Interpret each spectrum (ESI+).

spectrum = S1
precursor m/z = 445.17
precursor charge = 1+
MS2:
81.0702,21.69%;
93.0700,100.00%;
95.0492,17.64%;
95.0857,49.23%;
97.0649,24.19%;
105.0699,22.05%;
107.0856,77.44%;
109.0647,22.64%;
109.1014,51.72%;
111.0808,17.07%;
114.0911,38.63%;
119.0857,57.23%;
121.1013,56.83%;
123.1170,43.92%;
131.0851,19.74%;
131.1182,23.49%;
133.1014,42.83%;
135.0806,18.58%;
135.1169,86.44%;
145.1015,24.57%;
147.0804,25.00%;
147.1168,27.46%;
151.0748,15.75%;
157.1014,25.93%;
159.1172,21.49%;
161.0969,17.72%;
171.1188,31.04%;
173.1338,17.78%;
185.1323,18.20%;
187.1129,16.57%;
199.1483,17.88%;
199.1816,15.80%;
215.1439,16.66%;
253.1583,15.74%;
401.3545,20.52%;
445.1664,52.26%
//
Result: By mass alone: 159.1172 C12H15+, 147.1168 C11H15+, 135.1169 C10H15+, 135.0806 C9H11O+, 131.1182 C6H15N2O+, 131.0851 C10H11+, 123.1170 C9H15+, 121.1013 C9H13+, 119.0857 C9H11+, 111.0808 C7H11O+, 109.1014 C8H13+, 109.0647 C7H9O+, 107.0856 C8H11+, 105.0699 C8H9+, 97.0649 C6H9O+, 95.0857 C7H11+, 95.0492 C6H7O+, 93.0700 C7H9+, 81.0702 C6H9+. RT = 561 s

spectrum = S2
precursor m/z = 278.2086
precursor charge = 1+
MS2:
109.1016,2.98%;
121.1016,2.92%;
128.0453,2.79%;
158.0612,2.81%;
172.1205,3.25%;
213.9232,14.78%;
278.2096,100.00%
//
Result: By mass alone: 109.1016 C8H13+. RT = 544 s

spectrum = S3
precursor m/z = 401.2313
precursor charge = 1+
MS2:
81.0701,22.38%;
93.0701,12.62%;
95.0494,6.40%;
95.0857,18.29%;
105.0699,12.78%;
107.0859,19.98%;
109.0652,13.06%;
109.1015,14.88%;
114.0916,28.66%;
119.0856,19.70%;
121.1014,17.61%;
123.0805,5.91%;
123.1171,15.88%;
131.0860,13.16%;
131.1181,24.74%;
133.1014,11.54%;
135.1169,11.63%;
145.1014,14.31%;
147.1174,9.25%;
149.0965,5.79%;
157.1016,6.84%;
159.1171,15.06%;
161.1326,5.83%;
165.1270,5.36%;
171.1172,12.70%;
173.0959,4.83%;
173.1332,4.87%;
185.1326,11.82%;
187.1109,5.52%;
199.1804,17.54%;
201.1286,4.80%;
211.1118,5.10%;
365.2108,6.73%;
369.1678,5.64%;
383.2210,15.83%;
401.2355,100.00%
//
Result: By mass alone: 173.1332 C13H17+, 171.1172 C13H15+, 161.1326 C12H17+, 159.1171 C12H15+, 149.0965 C10H13O+, 147.1174 C11H15+, 135.1169 C10H15+, 131.1181 C6H15N2O+, 131.0860 C10H11+, 123.1171 C9H15+, 123.0805 C8H11O+, 121.1014 C9H13+, 119.0856 C9H11+, 114.0916 C6H12NO+, 109.1015 C8H13+, 109.0652 C7H9O+, 107.0859 C8H11+, 105.0699 C8H9+, 95.0857 C7H11+, 95.0494 C6H7O+, 93.0701 C7H9+, 81.0701 C6H9+. RT = 574 s

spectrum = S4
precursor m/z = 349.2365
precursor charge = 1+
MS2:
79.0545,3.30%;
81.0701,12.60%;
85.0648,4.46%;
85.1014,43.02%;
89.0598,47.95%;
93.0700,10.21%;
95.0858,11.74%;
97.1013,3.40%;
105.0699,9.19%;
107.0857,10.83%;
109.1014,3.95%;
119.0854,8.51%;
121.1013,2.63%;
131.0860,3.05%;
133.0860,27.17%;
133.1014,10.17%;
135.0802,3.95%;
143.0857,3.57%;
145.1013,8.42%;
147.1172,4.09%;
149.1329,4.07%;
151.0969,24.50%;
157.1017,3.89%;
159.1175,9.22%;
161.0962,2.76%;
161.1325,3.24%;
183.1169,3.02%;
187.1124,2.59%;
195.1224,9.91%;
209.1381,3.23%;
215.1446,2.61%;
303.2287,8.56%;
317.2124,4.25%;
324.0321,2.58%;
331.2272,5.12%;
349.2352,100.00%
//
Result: By mass alone: 161.1325 C12H17+, 159.1175 C12H15+, 151.0969 C6H15O4+, 149.1329 C11H17+, 147.1172 C11H15+, 143.0857 C11H11+, 131.0860 C10H11+, 121.1013 C9H13+, 119.0854 C9H11+, 109.1014 C8H13+, 107.0857 C8H11+, 105.0699 C8H9+, 97.1013 C7H13+, 95.0858 C7H11+, 93.0700 C7H9+, 89.0598 C4H9O2+, 85.1014 C6H13+, 85.0648 C5H9O+, 81.0701 C6H9+, 79.0545 C6H7+. Possible markers: 89.0598 (polyethylene glycol unit). RT = 637 s

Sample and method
Source given for the study: environmental samples
Acquired on: Q Exactive
Study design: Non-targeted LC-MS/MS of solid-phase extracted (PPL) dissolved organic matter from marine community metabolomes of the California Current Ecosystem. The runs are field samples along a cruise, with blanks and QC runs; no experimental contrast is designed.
This injection: latitude and longitude as deposited: 34.85 N, 121.50 W; extract: PPL solid-phase extraction, methanol elution; material: seawater dissolved organic matter; method: C18 reverse phase, positive ESI, Q Exactive
Study: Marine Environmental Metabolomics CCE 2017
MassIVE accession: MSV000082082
